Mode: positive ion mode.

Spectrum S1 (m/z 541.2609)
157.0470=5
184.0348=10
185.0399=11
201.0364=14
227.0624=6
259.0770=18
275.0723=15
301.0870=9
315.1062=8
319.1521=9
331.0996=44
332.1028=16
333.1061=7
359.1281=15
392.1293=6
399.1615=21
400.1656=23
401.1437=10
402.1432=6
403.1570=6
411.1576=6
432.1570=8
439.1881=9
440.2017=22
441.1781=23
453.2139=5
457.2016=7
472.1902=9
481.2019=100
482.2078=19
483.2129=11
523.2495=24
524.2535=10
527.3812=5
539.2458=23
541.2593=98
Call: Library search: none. Formula candidates: C29H42NaO6S+ 0.09. Losses from the precursor: H2O to 523.2495. tR 183 s.

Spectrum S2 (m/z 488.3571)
93.0695=5 <C7H9+>
121.0644=13 <C8H9O+>
133.0840=17
149.0968=9 <C10H13O+>
165.0912=22 <C10H13O2+>
177.1172=13
209.1357=5
233.1878=25
234.1902=6
277.2195=29
278.2245=7
359.2042=52 <C18H31O7+ from *c1ccc(OCCOCCOCCOCCOCCOCCO)cc1>
360.2077=20
471.3298=100 <C26H47O7+ (NH3 lost)>
472.3340=31
473.3376=18
488.3574=82 <C26H50NO7+ (precursor)>
Call: [M+NH4]+ of C26H46O7, probably CC(C)(C)CC(C)(C)c1ccc(OCCOCCOCCOCCOCCOCCO)cc1. Class: Benzene and substituted derivatives. Estimated probability 0.75. tR 329 s.
Ranked candidates for C26H46O7 [M+NH4]+: CC(C)(C)CC(C)(C)c1ccc(OCCOCCOCCOCCOCCOCCO)cc1, p=0.75; not listed, p=0.25

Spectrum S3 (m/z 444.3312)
119.0545=5
121.0644=29 <C8H9O+>
133.0887=6
147.0775=6
149.1299=7
165.0953=10
209.1151=12
233.1891=16 <C16H25O+>
234.1945=8
253.1389=4
277.2113=15
278.2160=8
315.1804=91 <C16H27O6+>
316.1829=19
317.1866=12
321.2426=4
427.3048=100 <C24H43O6+ (NH3 lost)>
428.3065=29
429.3132=5
444.3297=37 <C24H46NO6+ (precursor)>
Call: Ion formula probably C24H46NO6+. A better scan would help confirm this. Estimated probability 0.73. tR 330 s.

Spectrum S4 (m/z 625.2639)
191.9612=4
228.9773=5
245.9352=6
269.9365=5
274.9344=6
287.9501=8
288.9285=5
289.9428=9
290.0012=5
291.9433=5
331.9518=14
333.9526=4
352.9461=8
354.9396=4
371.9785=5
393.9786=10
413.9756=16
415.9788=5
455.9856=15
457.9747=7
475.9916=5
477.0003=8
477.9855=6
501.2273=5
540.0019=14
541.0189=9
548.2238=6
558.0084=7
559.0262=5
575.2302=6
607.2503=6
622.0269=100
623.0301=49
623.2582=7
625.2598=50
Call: Ion formula probably C35H37N4O7+. A better scan would help confirm this. Some main peaks are unassigned, so the spectrum may be mixed. tR 368 s.

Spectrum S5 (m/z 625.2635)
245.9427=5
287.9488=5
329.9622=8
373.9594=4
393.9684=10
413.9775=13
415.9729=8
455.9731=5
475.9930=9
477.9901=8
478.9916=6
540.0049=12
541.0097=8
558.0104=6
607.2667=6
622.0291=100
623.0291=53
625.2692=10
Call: Ion formula probably C35H37N4O7+. A better scan would help confirm this. Some main peaks are unassigned, so the spectrum may be mixed. tR 383 s.

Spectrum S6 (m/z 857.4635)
135.1157=9 <C10H15+>
145.1001=7 <C11H13+>
185.0417=11 <C6H10NaO5+>
243.0838=8 <C9H16NaO6+>
301.0886=8 <C11H18NaO8+>
307.2214=6
313.0865=9 <C21H13O3+>
315.1037=13 <C12H20NaO8+>
343.1308=9
373.1115=9
423.1973=15
439.1888=7
463.1954=8
467.1772=6
482.2185=6
501.2424=6 <C26H38NaO8+>
506.2385=7 <C23H38O12+•>
525.2337=6
530.2355=6
561.2640=7 <C28H42NaO10+>
576.2775=7
577.2581=6 <C28H42NaO11+>
589.2630=7
589.2948=8 <C30H46NaO10+>
617.2847=7
629.2816=9
630.2890=6
669.3260=9 <C35H50NaO11+>
681.3575=7 <C37H54NaO10+>
697.3535=10 <C37H54NaO11+>
710.3618=10 <C38H55NaO11+•>
727.3627=16 <C38H56NaO12+>
729.3621=7
797.4009=8
855.4478=38
857.4631=100 <C45H70NaO14+ (precursor)>
Call: Ion formula probably C45H70NaO14+. Another ion of the same compound would help confirm this. Estimated probability 0.51. tR 401 s.

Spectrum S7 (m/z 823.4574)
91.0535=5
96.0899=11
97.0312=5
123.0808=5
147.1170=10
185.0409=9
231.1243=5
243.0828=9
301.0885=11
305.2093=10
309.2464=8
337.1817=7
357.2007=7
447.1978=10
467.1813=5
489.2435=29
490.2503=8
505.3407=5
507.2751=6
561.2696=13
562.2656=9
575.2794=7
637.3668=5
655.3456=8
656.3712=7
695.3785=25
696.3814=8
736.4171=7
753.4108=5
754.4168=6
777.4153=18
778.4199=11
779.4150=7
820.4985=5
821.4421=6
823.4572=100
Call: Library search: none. No confident formula. Losses from the precursor: C2H6O to 777.4153. Low-mass fragments fit 147.1170 C11H15+, 123.0808 C8H11O+, 91.0535 C7H7+. Often a marker: 91.0535 (benzyl or tropylium); isomers are possible. tR 470 s.

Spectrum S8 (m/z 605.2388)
446.2416=2
447.2465=2
471.1794=2
472.1875=2
473.2277=3
474.2416=2 <C33H32NO2+>
475.2511=2 <C31H31N4O+>
483.2165=2
484.2226=5 <C29H30N3O4+>
485.2287=4
486.2065=6 <C33H28NO3+>
487.2079=4
488.2170=2
490.2339=3 <C31H30N4O2+•>
498.2018=6 <C29H28N3O5+>
499.2121=7
500.2190=27
501.2258=25
502.2326=8
503.2370=4
514.1906=2
518.2249=2
522.2272=4 <C33H32NO5+ (C2HN3O lost)>
523.2281=2
527.2047=4
528.2131=4
529.2219=19 <C33H29N4O3+ (C2H4O3 lost)>
530.2231=12 <C34H30N2O4+•>
531.1987=6 <C32H27N4O4+ (C3H6O2 lost)>
532.2020=4 <C33H28N2O5+•>
545.2145=4 <C33H29N4O4+ (C2H4O2 lost)>
547.2289=4
549.2444=2
550.2191=3 <C34H32NO6+ (CHN3 lost)>
603.2248=15
605.2387=100 <C35H33N4O6+ (precursor)>
Call: Ion C35H33N4O6+, likely [M+H]+ of C35H32N4O6; structure open. Class: Tetrapyrroles and derivatives. A better scan would help confirm this. Estimated probability 0.77. tR 487 s.

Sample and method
Source: Cyanobacteria
Instrument: maXis
Project: Cyanobacteria Plate 32 33 34
Keywords: cyanobacterial extracts
Repository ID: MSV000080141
